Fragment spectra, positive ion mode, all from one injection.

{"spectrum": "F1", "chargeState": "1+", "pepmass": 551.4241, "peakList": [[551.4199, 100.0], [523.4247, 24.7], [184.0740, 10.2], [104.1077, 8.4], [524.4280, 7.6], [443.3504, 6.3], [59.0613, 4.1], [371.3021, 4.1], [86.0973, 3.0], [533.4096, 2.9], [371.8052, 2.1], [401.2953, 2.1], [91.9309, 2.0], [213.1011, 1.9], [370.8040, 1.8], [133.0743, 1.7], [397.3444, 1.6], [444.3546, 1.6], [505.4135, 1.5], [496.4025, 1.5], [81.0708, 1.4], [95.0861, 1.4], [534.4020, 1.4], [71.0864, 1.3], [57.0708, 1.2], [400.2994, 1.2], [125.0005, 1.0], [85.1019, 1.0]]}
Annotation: Best ion formula, uncertain: C28H60N2O6P+. Estimated probability 0.75. Retention time: 6.6 min.
Structure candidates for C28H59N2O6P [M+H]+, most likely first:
CCCCCCCCCCCCCCCCCC(=O)NCC(COP(=O)([O-])OCC[N+](C)(C)C)OCC (0.17)
other (0.83)
Annotated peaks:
57.0708 C4H9+
59.0613 C2H7N2+
71.0864 C5H11+
81.0708 C6H9+
86.0973 C5H12N+
95.0861 C7H11+
104.1077 C5H14NO+
125.0005 C2H6O4P+
213.1011 C6H18N2O4P+
397.3444 C23H45N2O3+
505.4135 C27H58N2O4P+ loss of CH2O2
523.4247 C27H60N2O5P+ loss of CO
533.4096 C28H58N2O5P+ loss of H2O
551.4199 C28H60N2O6P+ precursor

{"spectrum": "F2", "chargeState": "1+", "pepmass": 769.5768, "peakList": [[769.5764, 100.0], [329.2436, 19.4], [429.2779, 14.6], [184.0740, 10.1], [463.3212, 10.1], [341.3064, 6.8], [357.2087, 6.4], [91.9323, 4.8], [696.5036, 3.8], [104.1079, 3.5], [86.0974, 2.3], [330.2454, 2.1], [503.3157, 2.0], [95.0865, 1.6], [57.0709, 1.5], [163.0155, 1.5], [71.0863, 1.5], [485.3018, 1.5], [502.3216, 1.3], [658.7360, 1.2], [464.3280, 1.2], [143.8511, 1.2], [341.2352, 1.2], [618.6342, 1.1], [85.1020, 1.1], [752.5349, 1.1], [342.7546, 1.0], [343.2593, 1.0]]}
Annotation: Small ions: 104.1079 C5H14NO+, 95.0865 C7H11+, 86.0974 C5H12N+, 85.1020 C6H13+, 71.0863 C5H11+, 57.0709 C4H9+. Often a marker: 104.1079 (choline); isomers are possible. Retention time: 6.6 min.

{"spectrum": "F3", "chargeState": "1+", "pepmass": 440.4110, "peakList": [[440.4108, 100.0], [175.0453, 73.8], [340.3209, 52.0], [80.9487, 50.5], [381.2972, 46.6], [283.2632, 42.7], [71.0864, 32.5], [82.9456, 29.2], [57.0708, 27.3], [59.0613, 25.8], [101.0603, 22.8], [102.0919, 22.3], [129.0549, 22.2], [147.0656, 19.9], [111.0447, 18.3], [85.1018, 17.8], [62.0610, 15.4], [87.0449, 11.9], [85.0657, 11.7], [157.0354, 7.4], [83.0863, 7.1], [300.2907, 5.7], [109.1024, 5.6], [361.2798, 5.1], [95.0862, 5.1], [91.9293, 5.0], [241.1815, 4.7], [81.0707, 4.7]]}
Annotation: C27H54NO3+; most likely C27H53NO3 as [M+H]+. No structure assigned. A better scan would help confirm this. Estimated probability 0.91. Retention time: 6.6 min.
Structure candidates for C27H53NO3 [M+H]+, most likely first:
CCCCCCCCCCCCCCCC(=O)OCCN1C(C)(C)CC(O)CC1(C)C (in silico) (0.18)
other (0.82)
Annotated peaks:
57.0708 C4H9+
62.0610 C2H8NO+
71.0864 C5H11+
81.0707 C6H9+
83.0863 C6H11+
85.0657 C5H9O+
85.1018 C6H13+
87.0449 C4H7O2+
95.0862 C7H11+
101.0603 C5H9O2+
102.0919 C5H12NO+
109.1024 C8H13+
111.0447 C6H7O2+
129.0549 C6H9O3+
241.1815 C14H25O3+
283.2632 C18H35O2+
300.2907 C18H38NO2+
340.3209 C21H42NO2+
440.4108 C27H54NO3+ precursor

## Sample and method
Species: Homo sapiens
Acquired on: Q-Exactive
Preparation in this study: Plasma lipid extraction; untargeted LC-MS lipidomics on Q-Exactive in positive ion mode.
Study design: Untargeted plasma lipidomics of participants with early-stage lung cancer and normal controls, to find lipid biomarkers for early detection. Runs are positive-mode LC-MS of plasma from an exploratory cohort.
Clinical group: normal control
Method: positive mode LC-MS, Q-Exactive
Material: plasma
Study: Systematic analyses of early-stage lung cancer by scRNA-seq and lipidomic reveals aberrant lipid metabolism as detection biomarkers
